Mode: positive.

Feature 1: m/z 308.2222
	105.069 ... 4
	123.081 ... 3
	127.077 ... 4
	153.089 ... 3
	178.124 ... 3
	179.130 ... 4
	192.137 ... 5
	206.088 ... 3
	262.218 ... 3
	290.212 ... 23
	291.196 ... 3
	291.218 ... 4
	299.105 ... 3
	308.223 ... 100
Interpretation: Tentative formulas, best first: C18H30NO3+ (51% of fragment height). If right, neutral C18H29NO3, [M+H]+. If C18H30NO3+: assigned ions: 291.196 C18H27O3+, 290.212 C18H28NO2+, 192.137 C12H18NO+, 123.081 C8H11O+, 105.069 C8H9+. Observed at 228 s.

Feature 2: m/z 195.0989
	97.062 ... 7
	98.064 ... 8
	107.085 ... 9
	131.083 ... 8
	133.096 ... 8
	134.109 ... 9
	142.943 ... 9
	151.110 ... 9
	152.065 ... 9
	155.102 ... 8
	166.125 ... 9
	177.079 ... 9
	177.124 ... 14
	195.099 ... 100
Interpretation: Ion formula probably C9H16NaO3+. This ion alone may not settle the call. Observed at 226 s.

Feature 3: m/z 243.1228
	91.052 ... 11
	99.006 ... 15 [C4H3O3+]
	107.084 ... 11
	121.102 ... 12
	133.100 ... 24 [C10H13+]
	151.111 ... 14 [C10H15O+]
	161.095 ... 33 [C11H13O+]
	179.106 ... 17 [C11H15O2+]
	189.092 ... 34
	197.117 ... 28 [C11H17O3+]
	207.101 ... 23 [C12H15O3+]
	225.111 ... 100 [C12H17O4+]
	226.113 ... 15
	243.121 ... 38 [precursor]
Interpretation: Tentatively the lipid FA 12:3;O3 (C12H18O5, [M+H]+). Observed at 214 s.

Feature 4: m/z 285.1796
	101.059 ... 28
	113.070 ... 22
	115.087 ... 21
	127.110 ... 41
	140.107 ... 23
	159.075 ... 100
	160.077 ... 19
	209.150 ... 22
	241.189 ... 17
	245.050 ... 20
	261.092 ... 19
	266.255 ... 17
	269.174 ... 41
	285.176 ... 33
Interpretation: Losses from the precursor: CO2 to 241.189. By mass alone: 140.107 C8H14NO+, 113.070 C5H9N2O+. Observed at 216 s.

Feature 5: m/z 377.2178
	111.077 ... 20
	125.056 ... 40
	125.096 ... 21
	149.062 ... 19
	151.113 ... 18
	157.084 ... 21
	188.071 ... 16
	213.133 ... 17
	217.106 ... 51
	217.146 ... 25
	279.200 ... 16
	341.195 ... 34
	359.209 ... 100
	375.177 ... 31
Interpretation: Losses from the precursor: 2 H2O to 341.195. Observed at 226 s.

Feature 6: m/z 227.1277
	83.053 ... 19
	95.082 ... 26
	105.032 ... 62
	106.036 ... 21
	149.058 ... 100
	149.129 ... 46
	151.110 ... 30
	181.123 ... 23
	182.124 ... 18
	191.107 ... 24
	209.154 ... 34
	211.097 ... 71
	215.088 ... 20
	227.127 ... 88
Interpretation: Ion formula probably C12H19O4+. Much of the strong signal is not assigned to this ion. Observed at 227 s.

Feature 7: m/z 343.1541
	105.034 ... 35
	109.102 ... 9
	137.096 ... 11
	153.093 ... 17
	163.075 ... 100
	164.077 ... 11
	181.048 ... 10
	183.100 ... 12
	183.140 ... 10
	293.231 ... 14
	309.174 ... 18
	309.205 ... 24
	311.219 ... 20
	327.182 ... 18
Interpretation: Tentatively Di(propylene glycol) dibenzoate, CC(COCC(C)OC(=O)c1ccccc1)OC(=O)c1ccccc1 or a related isomer (C20H22O5, [M+H]+). Observed at 231 s.

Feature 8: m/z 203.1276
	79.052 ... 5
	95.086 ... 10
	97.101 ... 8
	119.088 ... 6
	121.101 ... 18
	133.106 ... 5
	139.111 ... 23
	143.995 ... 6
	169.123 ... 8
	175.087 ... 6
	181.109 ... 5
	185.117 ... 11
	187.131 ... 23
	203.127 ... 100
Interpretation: Composition C10H19O4+; not identified further. Observed at 215 s.

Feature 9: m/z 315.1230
	99.041 ... 4
	105.033 ... 11 [C7H5O+]
	107.049 ... 4 [C7H7O+]
	109.061 ... 3
	149.060 ... 100 [C9H9O2+]
	150.062 ... 10
	191.068 ... 2
	233.129 ... 2
	279.162 ... 2
	291.046 ... 2
	295.153 ... 3
	297.202 ... 2
	298.170 ... 2
	299.143 ... 4
Interpretation: C18H19O5+; most likely C18H18O5 as [M+H]+. No structure assigned. This scan alone may not settle the call. Observed at 221 s.
Possible structures for C18H18O5 [M+H]+ (probability): 0.39 Diethylene glycol dibenzoate, O=C(OCCOCCOC(=O)c1ccccc1)c1ccccc1 | 0.61 none of these

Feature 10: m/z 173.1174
	85.028 ... 6 [C4H5O2+]
	91.052 ... 8
	95.083 ... 28
	98.131 ... 6
	102.059 ... 8
	109.100 ... 13 [C8H13+]
	113.059 ... 8 [C6H9O2+]
	113.112 ... 7
	119.086 ... 12
	137.096 ... 10 [C9H13O+]
	155.107 ... 100 [C9H15O2+]
	156.106 ... 11
	157.112 ... 6
	173.116 ... 10 [precursor]
Interpretation: C9H17O3+; most likely C9H16O3 as [M+H]+. No structure assigned. This scan alone may not settle the call. Observed at 228 s.
Possible structures for C9H16O3 [M+H]+ (probability): 0.22 Hexacyclonate, O=C(O)CC1(CO)CCCCC1 | 0.08 6-(2-hydroxybutyl)oxan-2-one, CCC(O)CC1CCCC(=O)O1 | 0.07 FA 9:1+1O, O=CCCCCCCCC(=O)O | 0.06 8-oxo-nonanoic acid, CC(=O)CCCCCCC(=O)O | 0.57 none of these

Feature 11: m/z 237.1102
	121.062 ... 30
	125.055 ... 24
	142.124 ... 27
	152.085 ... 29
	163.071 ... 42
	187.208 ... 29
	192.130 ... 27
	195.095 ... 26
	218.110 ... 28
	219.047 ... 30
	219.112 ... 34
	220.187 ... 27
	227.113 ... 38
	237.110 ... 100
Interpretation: Ion formula probably C11H18NaO4+. This ion alone may not settle the call. Much of the strong signal is not assigned to this ion. Observed at 231 s.

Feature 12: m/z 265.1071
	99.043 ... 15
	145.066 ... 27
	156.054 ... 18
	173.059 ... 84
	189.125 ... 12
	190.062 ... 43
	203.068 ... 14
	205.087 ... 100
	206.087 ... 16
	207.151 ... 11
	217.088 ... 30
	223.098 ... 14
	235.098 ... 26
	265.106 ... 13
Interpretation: Ion formula probably C14H17O5+. Observed at 222 s.

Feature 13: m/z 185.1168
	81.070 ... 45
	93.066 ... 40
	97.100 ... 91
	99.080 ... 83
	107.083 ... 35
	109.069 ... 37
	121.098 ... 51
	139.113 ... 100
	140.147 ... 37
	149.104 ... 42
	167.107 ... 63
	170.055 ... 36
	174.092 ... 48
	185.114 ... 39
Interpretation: Composition C10H17O3+; not identified further. Observed at 214 s.

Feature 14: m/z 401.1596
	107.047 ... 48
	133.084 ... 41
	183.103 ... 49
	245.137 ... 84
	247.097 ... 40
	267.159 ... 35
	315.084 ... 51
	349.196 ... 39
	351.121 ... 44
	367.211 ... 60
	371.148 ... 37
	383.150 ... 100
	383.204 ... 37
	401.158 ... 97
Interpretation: Ion formula probably C22H25O7+. Observed at 222 s.

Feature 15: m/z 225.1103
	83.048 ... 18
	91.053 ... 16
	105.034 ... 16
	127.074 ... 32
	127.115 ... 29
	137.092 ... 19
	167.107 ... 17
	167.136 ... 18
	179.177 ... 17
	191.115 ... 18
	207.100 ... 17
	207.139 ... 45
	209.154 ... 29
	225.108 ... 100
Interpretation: Composition C10H18NaO4+; not identified further. This ion alone may not settle the call. Observed at 215 s.

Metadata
Species: Homo sapiens
Mass spectrometer: maXis
Preparation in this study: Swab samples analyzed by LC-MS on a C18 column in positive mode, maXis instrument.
Method: C18 column, positive mode, maXis
Material: skin swab, navel
Title: Surferbiome London
